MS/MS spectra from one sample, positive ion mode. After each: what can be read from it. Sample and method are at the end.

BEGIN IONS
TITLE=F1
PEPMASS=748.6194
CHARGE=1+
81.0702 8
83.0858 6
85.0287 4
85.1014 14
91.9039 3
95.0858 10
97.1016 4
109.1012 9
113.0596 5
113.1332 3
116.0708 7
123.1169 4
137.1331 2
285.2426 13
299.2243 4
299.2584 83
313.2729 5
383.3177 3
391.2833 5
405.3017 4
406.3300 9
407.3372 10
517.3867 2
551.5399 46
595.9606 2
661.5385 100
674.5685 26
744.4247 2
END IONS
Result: Low-mass fragments fit 116.0708 C5H10NO2+, 109.1012 C8H13+, 95.0858 C7H11+, 85.1014 C6H13+, 83.0858 C6H11+, 81.0702 C6H9+. No formula scored well. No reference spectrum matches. Elutes at 789 s.

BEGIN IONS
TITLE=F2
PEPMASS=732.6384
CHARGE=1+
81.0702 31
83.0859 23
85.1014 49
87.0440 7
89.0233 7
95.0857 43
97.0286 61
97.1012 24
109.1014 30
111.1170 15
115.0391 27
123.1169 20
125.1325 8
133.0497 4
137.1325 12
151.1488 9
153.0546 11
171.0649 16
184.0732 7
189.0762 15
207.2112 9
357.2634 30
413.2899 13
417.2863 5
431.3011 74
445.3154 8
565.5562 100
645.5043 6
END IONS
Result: Low-mass fragments fit 153.0546 C8H9O3+, 151.1488 C11H19+, 137.1325 C10H17+, 125.1325 C9H17+, 123.1169 C9H15+, 115.0391 C5H7O3+, 111.1170 C8H15+, 109.1014 C8H13+, 97.1012 C7H13+, 97.0286 C5H5O2+, 95.0857 C7H11+, 89.0233 C3H5O3+, 87.0440 C4H7O2+, 85.1014 C6H13+, 83.0859 C6H11+, 81.0702 C6H9+. Formula candidates: C42H86NO8+ (88% of fragment height). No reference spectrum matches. Elutes at 808 s.

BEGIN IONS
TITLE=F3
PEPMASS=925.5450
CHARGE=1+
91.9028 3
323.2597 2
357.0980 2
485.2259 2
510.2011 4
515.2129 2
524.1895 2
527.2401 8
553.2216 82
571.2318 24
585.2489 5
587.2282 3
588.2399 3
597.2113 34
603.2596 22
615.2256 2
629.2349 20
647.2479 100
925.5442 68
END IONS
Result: C55H74N4NaO7+; most likely C55H74N4O7 as [M+Na]+. No structure assigned. Class: Tetrapyrroles and derivatives. Another ion of the same compound would help confirm this. Elutes at 779 s.
Peak formulas, by exact mass: 571.2318: C33H32N4NaO4+; 597.2113: C34H30N4NaO5+; 629.2349: C35H34N4NaO6+; 925.5442: C55H74N4NaO7+ (precursor)

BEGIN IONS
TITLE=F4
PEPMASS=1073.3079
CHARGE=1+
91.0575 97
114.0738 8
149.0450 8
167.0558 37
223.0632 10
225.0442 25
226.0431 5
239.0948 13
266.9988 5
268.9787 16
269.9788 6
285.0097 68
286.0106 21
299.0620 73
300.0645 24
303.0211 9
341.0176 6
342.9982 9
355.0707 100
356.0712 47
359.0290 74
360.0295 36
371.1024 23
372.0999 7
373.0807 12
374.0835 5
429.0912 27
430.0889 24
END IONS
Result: Likely siloxane background ion. Elutes at 813 s.

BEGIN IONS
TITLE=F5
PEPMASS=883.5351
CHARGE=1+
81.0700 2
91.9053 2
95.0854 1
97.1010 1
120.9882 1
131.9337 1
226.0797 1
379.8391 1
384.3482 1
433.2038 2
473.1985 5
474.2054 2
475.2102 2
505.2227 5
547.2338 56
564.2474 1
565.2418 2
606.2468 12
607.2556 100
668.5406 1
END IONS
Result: Ion formula probably C55H71N4O6+. Elutes at 781 s.
Structure candidates for C55H70N4O6 [M+H]+, most likely first: C=Cc1c(C)c2cc3nc(c4c5[nH]c(cc6nc(cc1[nH]2)C(C=O)=C6CC)c(C)c5C(=O)C4C(=O)OC)C(CCC(=O)OCC=C(C)CCCC(C)CCCC(C)CCC=C(C)C)C3C (in silico), p=0.08; C=CC1=C(C)C2=NC1=CC1=NC(=C(CC)C1=CO)C=C1N=C3C(=C1C)C(=O)C(C(=O)OC)C3=C1NC(=C2)C(C)C1CCC(=O)OCC=C(C)CCCC(C)CCCC1(C)CCC1C(C)C, p=0.06; C=CC1=C(C)C2=NC1=CC1=NC(=CC3=NC4=C(C5=NC(=C2)C(C)C5CCC(=O)OCC=C(C)CCCC(C)CCCC(C)CCC=C(C)C)C(O)(C(=O)OC)C(=O)C4=C3C)C(CC)=C1C (in silico), p=0.04; none of these, p=0.82
Peak formulas, by exact mass: 505.2227: C31H29N4O3+; 547.2338: C33H31N4O4+; 606.2468: C35H34N4O6+•; 607.2556: C35H35N4O6+

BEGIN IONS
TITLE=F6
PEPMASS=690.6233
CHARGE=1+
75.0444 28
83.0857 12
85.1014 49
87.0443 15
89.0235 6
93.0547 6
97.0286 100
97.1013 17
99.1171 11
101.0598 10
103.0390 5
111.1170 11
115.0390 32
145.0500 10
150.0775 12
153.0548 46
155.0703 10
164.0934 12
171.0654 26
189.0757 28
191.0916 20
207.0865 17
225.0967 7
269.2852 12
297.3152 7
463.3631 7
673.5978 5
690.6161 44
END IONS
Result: Low-mass fragments fit 164.0934 C7H10N5+, 155.0703 C8H11O3+, 153.0548 C8H9O3+, 150.0775 C6H8N5+, 115.0390 C5H7O3+, 111.1170 C8H15+, 101.0598 C5H9O2+, 99.1171 C7H15+, 97.1013 C7H13+, 97.0286 C5H5O2+, 93.0547 C3H9O3+, 89.0235 C3H5O3+, 87.0443 C4H7O2+, 85.1014 C6H13+, 83.0857 C6H11+, 75.0444 C3H7O2+. No formula scored well. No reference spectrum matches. Elutes at 792 s.

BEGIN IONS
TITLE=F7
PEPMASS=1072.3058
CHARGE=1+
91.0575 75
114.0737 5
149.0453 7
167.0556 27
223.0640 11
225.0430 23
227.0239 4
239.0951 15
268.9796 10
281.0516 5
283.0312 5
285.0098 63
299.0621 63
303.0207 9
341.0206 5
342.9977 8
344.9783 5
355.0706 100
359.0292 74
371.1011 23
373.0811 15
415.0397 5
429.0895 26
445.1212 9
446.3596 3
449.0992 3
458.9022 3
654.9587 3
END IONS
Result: Likely siloxane background ion. Elutes at 811 s.

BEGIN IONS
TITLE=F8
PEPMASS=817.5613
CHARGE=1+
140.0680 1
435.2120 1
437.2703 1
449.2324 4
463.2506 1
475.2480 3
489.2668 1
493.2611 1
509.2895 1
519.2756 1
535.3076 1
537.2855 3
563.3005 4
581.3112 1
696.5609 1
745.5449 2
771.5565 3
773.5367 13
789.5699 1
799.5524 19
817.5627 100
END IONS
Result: Precursor loses H2O to 799.5524, CH2O2 to 771.5565. No formula scored well. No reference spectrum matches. Elutes at 782 s.

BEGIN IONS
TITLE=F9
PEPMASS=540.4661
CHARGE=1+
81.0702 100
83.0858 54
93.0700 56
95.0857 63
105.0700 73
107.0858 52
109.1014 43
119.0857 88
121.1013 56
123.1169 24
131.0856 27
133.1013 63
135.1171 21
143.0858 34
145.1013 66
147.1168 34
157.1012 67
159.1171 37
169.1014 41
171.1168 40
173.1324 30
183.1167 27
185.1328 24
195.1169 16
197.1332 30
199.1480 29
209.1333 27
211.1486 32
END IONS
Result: Low-mass fragments fit 173.1324 C13H17+, 171.1168 C13H15+, 169.1014 C13H13+, 159.1171 C12H15+, 157.1012 C12H13+, 147.1168 C11H15+, 145.1013 C11H13+, 143.0858 C11H11+, 135.1171 C10H15+, 133.1013 C10H13+, 131.0856 C10H11+, 123.1169 C9H15+, 121.1013 C9H13+, 119.0857 C9H11+, 109.1014 C8H13+, 107.0858 C8H11+, 105.0700 C8H9+, 95.0857 C7H11+, 93.0700 C7H9+, 83.0858 C6H11+, 81.0702 C6H9+. No formula scored well. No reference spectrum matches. Elutes at 815 s.

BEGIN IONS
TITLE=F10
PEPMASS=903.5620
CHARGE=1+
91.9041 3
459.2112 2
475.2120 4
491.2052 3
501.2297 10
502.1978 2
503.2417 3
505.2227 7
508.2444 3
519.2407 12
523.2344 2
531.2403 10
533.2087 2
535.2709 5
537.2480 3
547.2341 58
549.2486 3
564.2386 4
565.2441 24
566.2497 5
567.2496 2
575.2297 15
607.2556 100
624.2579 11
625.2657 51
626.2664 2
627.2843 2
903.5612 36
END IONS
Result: C55H75N4O7+; most likely C55H74N4O7 as [M+H]+. No structure assigned. Elutes at 783 s.
Structure candidates for C55H74N4O7 [M+H]+, most likely first: C=Cc1c(C)c2cc3nc(c4c5nc(cc6[nH]c(cc1[nH]2)c(C)c6CC)C(C)=C5C(=O)OC4(O)C(=O)OC)C(CCC(=O)OCC=C(C)CCCC(C)CCCC(C)CCCC(C)C)C3C, p=0.29; C=Cc1c(C)c2cc3nc(c4c5[nH]c(cc6nc(cc1[nH]2)C(CO)=C6CC)c(C)c5C(=O)C4(O)C(=O)OC)C(CCC(=O)OCC=C(C)CCCC(C)CCCC(C)CCCC(C)C)C3C (in silico), p=0.09; none of these, p=0.62
Peak formulas, by exact mass: 547.2341: C33H31N4O4+; 565.2441: C33H33N4O5+; 575.2297: C34H31N4O5+; 607.2556: C35H35N4O6+; 624.2579: C35H36N4O7+•; 625.2657: C35H37N4O7+; 903.5612: C55H75N4O7+ (precursor)

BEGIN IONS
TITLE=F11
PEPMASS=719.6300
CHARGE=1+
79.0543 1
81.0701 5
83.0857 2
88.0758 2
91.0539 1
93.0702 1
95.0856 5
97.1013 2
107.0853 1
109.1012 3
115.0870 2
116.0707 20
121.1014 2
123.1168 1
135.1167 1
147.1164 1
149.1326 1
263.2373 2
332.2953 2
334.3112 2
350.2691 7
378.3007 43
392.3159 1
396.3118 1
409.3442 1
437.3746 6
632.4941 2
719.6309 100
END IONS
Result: Ion formula probably C44H83N2O5+. Elutes at 815 s.
Peak formulas, by exact mass: 81.0701: C6H9+; 83.0857: C6H11+; 95.0856: C7H11+; 97.1013: C7H13+; 109.1012: C8H13+; 116.0707: C5H10NO2+; 263.2373: C18H31O+; 332.2953: C22H38NO+; 350.2691: C21H36NO3+; 378.3007: C23H40NO3+; 437.3746: C26H49N2O3+; 719.6309: C44H83N2O5+ (precursor)

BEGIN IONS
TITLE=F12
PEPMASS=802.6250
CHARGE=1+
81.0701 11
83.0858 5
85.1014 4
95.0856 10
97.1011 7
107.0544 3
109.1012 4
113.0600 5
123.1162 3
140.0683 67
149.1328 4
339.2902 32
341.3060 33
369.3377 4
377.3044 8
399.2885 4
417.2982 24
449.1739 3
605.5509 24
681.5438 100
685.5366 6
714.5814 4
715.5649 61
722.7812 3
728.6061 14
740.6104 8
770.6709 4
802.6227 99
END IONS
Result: Low-mass fragments fit 113.0600 C6H9O2+, 97.1011 C7H13+, 95.0856 C7H11+, 83.0858 C6H11+, 81.0701 C6H9+. No formula scored well. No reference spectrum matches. Elutes at 784 s.

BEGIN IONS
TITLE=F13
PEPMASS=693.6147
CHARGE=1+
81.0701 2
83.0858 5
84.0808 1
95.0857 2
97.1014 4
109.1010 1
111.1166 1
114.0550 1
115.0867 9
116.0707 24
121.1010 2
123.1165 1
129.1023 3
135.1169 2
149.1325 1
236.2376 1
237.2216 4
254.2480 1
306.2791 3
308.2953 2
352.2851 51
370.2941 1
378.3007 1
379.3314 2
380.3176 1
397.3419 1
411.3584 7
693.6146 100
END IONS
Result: C42H81N2O5+; most likely C42H80N2O5 as [M+H]+. No structure assigned. Class: Carboxylic acids and derivatives. A better scan would help confirm this. Elutes at 817 s.
Structure candidates for C42H80N2O5 [M+H]+, most likely first: CCCCCCCCC=CCCCCCCCC(=O)OC(CCCCCCCCCC)CCCCCCCC(=O)NC(CCCN)C(=O)O, p=0.12; CCCCCCCCC=CCCCCCCCC(=O)OC(CCCCCCCCCCCCCCCC)CC(=O)NC(CCCN)C(=O)O (in silico), p=0.05; CCCCCCCCCCCCCCCC(CC(=O)NC(CCCN)C(=O)O)OC(=O)CCCCCCCCCC1CC1CCCCCC, p=0.04; none of these, p=0.79
Peak formulas, by exact mass: 81.0701: C6H9+; 83.0858: C6H11+; 95.0857: C7H11+; 97.1014: C7H13+; 115.0867: C5H11N2O+; 116.0707: C5H10NO2+; 121.1010: C9H13+; 129.1023: C6H13N2O+; 135.1169: C10H15+; 237.2216: C16H29O+; 306.2791: C20H36NO+; 352.2851: C21H38NO3+; 411.3584: C24H47N2O3+; 693.6146: C42H81N2O5+ (precursor)

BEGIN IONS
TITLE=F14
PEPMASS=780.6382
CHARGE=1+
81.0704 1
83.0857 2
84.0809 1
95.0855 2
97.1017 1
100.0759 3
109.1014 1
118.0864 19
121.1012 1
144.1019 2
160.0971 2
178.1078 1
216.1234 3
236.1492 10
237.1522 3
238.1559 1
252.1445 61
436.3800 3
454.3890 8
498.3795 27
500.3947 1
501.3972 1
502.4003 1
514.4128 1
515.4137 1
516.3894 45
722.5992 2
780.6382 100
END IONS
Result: Ion formula probably C46H86NO8+. Elutes at 800 s.
Peak formulas, by exact mass: 100.0759: C5H10NO+; 118.0864: C5H12NO2+; 216.1234: C10H18NO4+; 236.1492: C10H22NO5+; 252.1445: C10H22NO6+; 436.3800: C27H50NO3+; 454.3890: C27H52NO4+; 498.3795: C28H52NO6+; 516.3894: C28H54NO7+; 780.6382: C46H86NO8+ (precursor)

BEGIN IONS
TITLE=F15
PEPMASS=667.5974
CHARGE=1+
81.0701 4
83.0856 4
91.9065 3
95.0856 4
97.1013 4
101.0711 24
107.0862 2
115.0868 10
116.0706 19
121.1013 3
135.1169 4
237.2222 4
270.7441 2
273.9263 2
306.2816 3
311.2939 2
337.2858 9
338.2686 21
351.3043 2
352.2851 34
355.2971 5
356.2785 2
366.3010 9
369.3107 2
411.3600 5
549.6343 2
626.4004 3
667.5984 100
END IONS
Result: Ion formula probably C40H79N2O5+. Elutes at 802 s.
Peak formulas, by exact mass: 81.0701: C6H9+; 83.0856: C6H11+; 95.0856: C7H11+; 97.1013: C7H13+; 101.0711: C4H9N2O+; 107.0862: C8H11+; 115.0868: C5H11N2O+; 116.0706: C5H10NO2+; 121.1013: C9H13+; 135.1169: C10H15+; 237.2222: C16H29O+; 311.2939: C20H39O2+; 337.2858: C20H37N2O2+; 338.2686: C20H36NO3+; 351.3043: C26H39+; 352.2851: C21H38NO3+; 355.2971: C20H39N2O3+; 356.2785: C20H38NO4+; 366.3010: C22H40NO3+; 369.3107: C21H41N2O3+; 411.3600: C24H47N2O3+; 667.5984: C40H79N2O5+ (precursor)

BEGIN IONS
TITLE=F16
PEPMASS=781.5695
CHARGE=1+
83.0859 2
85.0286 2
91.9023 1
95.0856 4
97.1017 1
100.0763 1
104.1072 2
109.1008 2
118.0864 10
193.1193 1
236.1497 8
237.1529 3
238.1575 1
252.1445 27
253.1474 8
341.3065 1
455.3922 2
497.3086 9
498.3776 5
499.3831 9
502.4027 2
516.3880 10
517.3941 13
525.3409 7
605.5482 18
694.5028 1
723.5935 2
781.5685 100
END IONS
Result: Low-mass fragments fit 118.0864 C5H12NO2+, 109.1008 C8H13+, 104.1072 C5H14NO+, 100.0763 C5H10NO+, 95.0856 C7H11+, 85.0286 C4H5O2+, 83.0859 C6H11+. No formula scored well. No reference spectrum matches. Elutes at 784 s.

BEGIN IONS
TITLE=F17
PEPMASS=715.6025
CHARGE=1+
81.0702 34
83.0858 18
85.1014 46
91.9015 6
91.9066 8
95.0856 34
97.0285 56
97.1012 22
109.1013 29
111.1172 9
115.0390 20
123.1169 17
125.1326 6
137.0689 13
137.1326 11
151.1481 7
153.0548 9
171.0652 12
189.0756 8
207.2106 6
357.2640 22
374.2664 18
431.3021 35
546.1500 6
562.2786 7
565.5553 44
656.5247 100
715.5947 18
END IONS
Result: Low-mass fragments fit 153.0548 C8H9O3+, 151.1481 C11H19+, 137.1326 C10H17+, 125.1326 C9H17+, 123.1169 C9H15+, 115.0390 C5H7O3+, 111.1172 C8H15+, 109.1013 C8H13+, 97.1012 C7H13+, 97.0285 C5H5O2+, 95.0856 C7H11+, 85.1014 C6H13+, 83.0858 C6H11+, 81.0702 C6H9+. No formula scored well. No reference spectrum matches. Elutes at 809 s.

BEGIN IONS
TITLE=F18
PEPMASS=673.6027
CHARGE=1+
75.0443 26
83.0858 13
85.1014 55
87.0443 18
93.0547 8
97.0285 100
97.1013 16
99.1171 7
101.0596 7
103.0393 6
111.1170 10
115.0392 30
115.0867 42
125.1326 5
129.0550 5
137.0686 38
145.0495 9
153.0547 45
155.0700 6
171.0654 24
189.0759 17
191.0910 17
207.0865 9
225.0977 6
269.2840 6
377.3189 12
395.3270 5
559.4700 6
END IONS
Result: Low-mass fragments fit 153.0547 C8H9O3+, 129.0550 C6H9O3+, 125.1326 C9H17+, 115.0867 C5H11N2O+, 115.0392 C5H7O3+, 111.1170 C8H15+, 103.0393 C4H7O3+, 99.1171 C7H15+, 97.1013 C7H13+, 97.0285 C5H5O2+, 93.0547 C3H9O3+, 87.0443 C4H7O2+, 85.1014 C6H13+, 83.0858 C6H11+, 75.0443 C3H7O2+. No formula scored well. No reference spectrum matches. Elutes at 794 s.

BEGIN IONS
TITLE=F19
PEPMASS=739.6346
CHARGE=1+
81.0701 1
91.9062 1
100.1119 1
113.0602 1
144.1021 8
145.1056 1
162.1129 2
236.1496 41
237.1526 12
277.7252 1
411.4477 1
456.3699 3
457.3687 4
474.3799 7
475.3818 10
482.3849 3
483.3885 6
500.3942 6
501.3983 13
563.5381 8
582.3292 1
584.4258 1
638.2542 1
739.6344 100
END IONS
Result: Low-mass fragments fit 162.1129 C7H16NO3+, 144.1021 C7H14NO2+. No formula scored well. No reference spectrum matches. Elutes at 800 s.

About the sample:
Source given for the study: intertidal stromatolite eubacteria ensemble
Instrument: Q Exactive
Preparation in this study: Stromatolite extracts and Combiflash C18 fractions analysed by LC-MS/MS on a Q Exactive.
Material: stromatolite
Setting: intertidal pool
Flag: 10
Data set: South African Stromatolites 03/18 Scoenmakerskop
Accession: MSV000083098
